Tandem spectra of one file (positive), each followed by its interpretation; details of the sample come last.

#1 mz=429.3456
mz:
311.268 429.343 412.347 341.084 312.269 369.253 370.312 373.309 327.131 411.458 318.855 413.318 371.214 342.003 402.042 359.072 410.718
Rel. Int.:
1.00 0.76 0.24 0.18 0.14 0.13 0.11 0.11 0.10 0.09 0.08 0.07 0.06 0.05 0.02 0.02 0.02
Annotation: Ranked ion formulas (unconfirmed): C27H45N2O2+, score 0.16. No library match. Eluted at 24.8 min.

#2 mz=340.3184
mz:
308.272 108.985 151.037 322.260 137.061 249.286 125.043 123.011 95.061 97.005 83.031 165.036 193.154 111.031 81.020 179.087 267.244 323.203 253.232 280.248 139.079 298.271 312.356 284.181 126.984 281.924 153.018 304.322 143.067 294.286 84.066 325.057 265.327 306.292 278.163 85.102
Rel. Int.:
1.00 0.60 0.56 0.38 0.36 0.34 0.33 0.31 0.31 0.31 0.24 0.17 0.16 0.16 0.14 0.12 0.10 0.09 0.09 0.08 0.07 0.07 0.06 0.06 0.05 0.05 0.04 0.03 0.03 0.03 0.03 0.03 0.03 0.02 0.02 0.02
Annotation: Best ion formula, uncertain: C21H42NO2+. Much of the strong signal is not assigned to this ion. Eluted at 24.4 min.

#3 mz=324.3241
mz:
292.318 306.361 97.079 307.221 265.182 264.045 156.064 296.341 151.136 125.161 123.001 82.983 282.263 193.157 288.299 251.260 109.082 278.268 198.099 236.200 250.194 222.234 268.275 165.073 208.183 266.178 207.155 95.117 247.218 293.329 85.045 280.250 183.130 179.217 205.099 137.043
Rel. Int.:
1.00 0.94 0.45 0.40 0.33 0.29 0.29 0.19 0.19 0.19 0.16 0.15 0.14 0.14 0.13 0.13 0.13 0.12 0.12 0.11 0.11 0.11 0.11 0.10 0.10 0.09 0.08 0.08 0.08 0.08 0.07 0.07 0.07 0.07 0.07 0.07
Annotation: Best ion formula, uncertain: C21H42NO+. This scan alone may not settle the call. Much of the strong signal is not assigned to this ion. Eluted at 24.6 min.

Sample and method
Species: Homo sapiens
Acquired on: LTQ Orbitrap Velos
Method: lipidomics, positive mode
Treatment: MERS-CoV delta35 mutant infection
Material: Calu-3 2B4 cells
Time: 0 hours
Project: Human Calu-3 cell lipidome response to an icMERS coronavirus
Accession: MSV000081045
